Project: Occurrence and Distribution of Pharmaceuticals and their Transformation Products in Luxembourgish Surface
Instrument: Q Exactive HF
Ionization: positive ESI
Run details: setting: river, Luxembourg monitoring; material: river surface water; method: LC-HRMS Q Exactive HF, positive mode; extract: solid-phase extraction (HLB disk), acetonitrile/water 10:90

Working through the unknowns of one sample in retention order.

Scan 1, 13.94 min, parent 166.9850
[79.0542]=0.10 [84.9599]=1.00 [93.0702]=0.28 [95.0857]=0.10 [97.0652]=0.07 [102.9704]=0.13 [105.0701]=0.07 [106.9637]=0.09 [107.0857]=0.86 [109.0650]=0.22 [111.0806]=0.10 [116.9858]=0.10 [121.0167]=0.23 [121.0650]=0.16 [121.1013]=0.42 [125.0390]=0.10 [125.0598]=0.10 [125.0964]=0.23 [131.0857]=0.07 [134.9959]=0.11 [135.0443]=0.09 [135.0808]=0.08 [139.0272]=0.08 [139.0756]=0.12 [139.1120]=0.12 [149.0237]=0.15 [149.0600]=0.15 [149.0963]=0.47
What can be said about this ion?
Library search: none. No confident formula.

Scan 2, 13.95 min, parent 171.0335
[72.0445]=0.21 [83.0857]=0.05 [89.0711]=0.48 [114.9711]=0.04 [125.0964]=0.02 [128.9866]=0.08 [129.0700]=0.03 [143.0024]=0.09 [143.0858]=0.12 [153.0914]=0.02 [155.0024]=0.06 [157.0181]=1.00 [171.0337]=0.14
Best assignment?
Reads as calcium adduct ion (CaC7H10NNa+).

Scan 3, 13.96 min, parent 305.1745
[51.9078]=0.18 [60.9573]=0.18 [69.0337]=0.47(C4H5O+) [83.0494]=0.19(C5H7O+) [89.1263]=0.21 [127.8689]=0.19 [131.0503]=0.19(C9H7O+) [133.1016]=0.19(C10H13+) [143.0858]=0.42(C11H11+) [150.9583]=0.20 [157.1017]=0.78(C12H13+) [185.1326]=0.54(C14H17+) [199.1123]=0.81(C14H15O+) [207.2119]=0.74 [213.1277]=0.95(C15H17O+ loss of C3H8O3) [227.1074]=0.50(C15H15O2+ loss of C3H10O2) [241.1226]=1.00(C16H17O2+ loss of C2H8O2) [241.1595]=0.24(C17H21O+ loss of CH2O2 + H2O) [241.2327]=0.23 [258.9028]=0.26 [259.1336]=0.44(C16H19O3+ loss of C2H6O) [287.1274]=0.53 [305.1738]=0.99(precursor)
Annotation?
Tentative composition C18H25O4+.
Possible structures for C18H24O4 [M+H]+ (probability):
COC(=O)C(C(=O)OC)=C1C=C2C=C(C)CCC2C(C)(C)C1 (0.15)
CCOC(=O)C1C2c3c(C(C)O)ccc(C)c3OC(C)(C)C12 (0.03)
none of these (0.82)

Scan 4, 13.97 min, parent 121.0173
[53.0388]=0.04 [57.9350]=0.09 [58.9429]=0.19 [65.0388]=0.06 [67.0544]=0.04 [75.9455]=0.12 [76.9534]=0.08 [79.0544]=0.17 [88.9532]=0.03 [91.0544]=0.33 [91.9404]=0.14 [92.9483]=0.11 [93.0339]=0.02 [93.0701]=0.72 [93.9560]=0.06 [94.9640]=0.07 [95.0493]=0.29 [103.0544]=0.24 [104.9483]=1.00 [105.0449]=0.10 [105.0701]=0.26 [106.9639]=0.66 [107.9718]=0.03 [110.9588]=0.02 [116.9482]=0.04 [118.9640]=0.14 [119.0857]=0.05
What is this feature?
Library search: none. No confident formula.

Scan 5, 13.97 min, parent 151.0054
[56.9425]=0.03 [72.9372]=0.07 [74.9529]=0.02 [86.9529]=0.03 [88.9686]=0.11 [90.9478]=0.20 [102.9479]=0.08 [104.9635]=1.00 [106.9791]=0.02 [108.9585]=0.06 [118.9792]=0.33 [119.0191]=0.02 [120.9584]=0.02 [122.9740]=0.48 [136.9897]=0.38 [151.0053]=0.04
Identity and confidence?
Reads as inorganic or metal-containing ion.

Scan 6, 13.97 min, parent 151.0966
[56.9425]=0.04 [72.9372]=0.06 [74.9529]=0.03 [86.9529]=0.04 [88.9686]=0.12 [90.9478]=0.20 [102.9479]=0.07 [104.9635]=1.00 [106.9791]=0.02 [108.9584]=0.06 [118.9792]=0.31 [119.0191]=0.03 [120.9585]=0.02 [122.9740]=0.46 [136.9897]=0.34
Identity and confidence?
Likely formula C6H14O4 ([M+H]+, ion C6H15O4+). Much of the strong signal is not assigned to this ion.

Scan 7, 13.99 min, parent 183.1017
[57.0702]=0.09(C4H9+) [71.0493]=0.09(C4H7O+) [81.0700]=0.16(C6H9+) [85.0650]=0.09(C5H9O+ loss of C5H6O2) [95.0493]=0.12(C6H7O+ loss of C4H8O2) [95.0858]=0.25(C7H11+ loss of C3H4O3) [98.9843]=0.13 [99.0442]=0.30(C5H7O2+ loss of C5H8O) [104.9634]=0.25 [109.0651]=0.13(C7H9O+ loss of C3H6O2) [109.1014]=0.11(C8H13+ loss of C2H2O3) [118.9792]=0.13 [119.0857]=0.10(C9H11+ loss of CH2O2 + H2O) [122.9743]=0.12 [123.0807]=0.48(C8H11O+ loss of C2H4O2) [125.0599]=0.16(C7H9O2+ loss of C3H6O) [127.0157]=0.13 [136.9898]=0.20 [137.0963]=0.39(C9H13O+ loss of CH2O2) [141.0915]=0.11(C8H13O2+ loss of C2H2O) [150.9899]=0.13 [151.0392]=0.17 [155.0857]=0.11 [155.1070]=0.18(C9H15O2+ loss of CO) [165.0913]=0.47(C10H13O2+ loss of H2O) [166.9855]=0.30 [169.0504]=0.09 [183.1019]=1.00(precursor)
Which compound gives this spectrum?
Likely formula C10H14O3 ([M+H]+, ion C10H15O3+).

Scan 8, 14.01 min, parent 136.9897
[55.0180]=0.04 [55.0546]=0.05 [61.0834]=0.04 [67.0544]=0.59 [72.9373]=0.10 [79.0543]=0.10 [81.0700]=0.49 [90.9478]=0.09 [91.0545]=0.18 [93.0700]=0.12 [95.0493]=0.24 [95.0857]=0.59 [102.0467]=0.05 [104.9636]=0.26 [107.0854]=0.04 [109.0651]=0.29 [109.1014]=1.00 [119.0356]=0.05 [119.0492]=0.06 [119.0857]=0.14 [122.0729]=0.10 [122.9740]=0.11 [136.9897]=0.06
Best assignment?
Reads as iron adduct ion (FeC2H9O3+). A better scan would help confirm this.

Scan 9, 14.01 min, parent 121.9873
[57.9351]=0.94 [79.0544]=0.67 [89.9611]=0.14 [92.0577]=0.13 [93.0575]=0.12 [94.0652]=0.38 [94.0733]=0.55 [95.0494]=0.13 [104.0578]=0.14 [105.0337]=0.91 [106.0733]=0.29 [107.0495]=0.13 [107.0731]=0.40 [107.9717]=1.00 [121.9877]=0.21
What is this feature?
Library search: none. No confident formula. Precursor loses CH4O to 89.9611.

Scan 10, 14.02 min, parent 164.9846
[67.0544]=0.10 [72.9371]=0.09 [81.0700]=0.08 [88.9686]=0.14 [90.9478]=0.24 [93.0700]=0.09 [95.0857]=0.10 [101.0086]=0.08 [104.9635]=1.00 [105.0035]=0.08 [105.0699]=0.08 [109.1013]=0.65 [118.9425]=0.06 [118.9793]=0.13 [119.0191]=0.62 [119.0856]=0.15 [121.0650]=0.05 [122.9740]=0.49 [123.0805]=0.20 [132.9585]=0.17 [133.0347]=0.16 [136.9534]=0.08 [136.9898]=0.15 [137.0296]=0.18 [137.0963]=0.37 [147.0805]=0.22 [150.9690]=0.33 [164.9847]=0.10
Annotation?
Reads as iron adduct ion (FeC3H9O4+). A better scan would help confirm this.

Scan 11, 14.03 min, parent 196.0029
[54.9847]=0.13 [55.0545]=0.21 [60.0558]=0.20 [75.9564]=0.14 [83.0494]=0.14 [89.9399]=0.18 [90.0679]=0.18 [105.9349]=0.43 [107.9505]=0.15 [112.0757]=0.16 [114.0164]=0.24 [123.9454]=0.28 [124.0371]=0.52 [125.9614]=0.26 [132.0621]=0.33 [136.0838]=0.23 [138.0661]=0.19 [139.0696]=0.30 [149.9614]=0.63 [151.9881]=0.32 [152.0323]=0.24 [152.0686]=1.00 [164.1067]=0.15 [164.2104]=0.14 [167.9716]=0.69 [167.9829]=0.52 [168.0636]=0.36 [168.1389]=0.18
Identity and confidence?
Reads as iron adduct ion (FeC4H12O5+).

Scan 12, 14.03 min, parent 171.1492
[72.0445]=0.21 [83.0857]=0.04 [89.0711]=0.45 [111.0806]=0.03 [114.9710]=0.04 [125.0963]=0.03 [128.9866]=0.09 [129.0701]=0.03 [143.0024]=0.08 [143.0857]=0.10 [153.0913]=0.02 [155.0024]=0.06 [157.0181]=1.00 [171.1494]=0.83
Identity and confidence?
Tentative composition C9H19N2O+.

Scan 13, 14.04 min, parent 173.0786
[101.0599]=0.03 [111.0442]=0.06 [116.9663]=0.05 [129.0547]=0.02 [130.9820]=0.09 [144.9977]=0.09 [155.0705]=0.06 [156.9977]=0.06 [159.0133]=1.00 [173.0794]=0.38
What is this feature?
Tentative composition C6H14NaO4+. Another ion of the same compound would help confirm this. Much of the strong signal is not assigned to this ion.

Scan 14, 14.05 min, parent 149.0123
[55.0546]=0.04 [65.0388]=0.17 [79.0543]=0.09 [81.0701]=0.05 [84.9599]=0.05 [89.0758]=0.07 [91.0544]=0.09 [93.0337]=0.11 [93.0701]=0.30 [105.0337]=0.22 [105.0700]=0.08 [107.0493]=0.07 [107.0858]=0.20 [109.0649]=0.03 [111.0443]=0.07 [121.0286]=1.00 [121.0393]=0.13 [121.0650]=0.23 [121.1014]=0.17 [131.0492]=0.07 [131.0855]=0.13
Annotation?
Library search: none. No confident formula.

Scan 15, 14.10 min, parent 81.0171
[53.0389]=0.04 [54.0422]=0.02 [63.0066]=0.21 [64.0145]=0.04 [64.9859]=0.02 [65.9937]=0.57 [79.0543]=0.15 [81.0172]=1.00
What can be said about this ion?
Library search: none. No confident formula. Precursor loses H2O to 63.0066.

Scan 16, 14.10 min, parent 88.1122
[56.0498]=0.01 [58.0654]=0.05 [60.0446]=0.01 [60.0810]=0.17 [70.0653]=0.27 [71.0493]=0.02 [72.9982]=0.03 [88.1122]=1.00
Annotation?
Likely formula C5H13N ([M+H]+, ion C5H14N+).

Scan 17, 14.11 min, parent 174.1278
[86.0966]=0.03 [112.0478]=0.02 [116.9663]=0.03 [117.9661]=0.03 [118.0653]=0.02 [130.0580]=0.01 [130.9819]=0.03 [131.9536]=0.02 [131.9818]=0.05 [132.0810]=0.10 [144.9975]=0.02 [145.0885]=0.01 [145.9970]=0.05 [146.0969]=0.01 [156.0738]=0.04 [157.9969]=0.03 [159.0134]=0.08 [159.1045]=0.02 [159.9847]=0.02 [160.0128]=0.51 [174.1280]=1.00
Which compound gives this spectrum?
Composition C12H16N+; not identified further. A better scan would help confirm this.

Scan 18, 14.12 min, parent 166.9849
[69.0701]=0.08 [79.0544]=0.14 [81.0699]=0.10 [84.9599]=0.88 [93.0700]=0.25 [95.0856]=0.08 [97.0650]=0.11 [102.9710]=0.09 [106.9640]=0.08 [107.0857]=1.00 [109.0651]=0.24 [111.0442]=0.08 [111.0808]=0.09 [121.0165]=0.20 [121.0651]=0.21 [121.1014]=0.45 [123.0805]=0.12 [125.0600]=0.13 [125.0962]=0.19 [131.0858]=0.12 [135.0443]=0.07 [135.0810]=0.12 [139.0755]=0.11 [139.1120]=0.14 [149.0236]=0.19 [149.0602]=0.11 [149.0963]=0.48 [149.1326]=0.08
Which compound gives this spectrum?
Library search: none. No confident formula.

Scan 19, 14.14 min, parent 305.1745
[69.0336]=0.38(C4H5O+) [81.9660]=0.14 [82.0357]=0.17 [82.0835]=0.18 [123.0809]=0.17(C8H11O+) [143.0858]=0.28(C11H11+) [157.1013]=0.50(C12H13+) [171.1168]=0.24(C13H15+) [185.0963]=0.21(C13H13O+) [185.1326]=0.32(C14H17+) [197.1324]=0.16(C15H17+) [199.1121]=0.43(C14H15O+) [213.1275]=0.61(C15H17O+ loss of C3H8O3) [219.1024]=0.16(C13H15O3+ loss of C5H10O) [227.1069]=0.42(C15H15O2+ loss of C3H10O2) [241.1223]=0.62(C16H17O2+ loss of C2H8O2) [245.1173]=0.36(C15H17O3+ loss of C3H8O) [245.1546]=0.17(C16H21O2+ loss of C2H4O2) [259.0956]=0.14 [259.1325]=0.22(C16H19O3+ loss of C2H6O) [287.1277]=0.42 [287.1653]=0.18(C18H23O3+ loss of H2O) [305.1740]=1.00(precursor)
What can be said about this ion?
Likely formula C18H24O4 ([M+H]+, ion C18H25O4+).
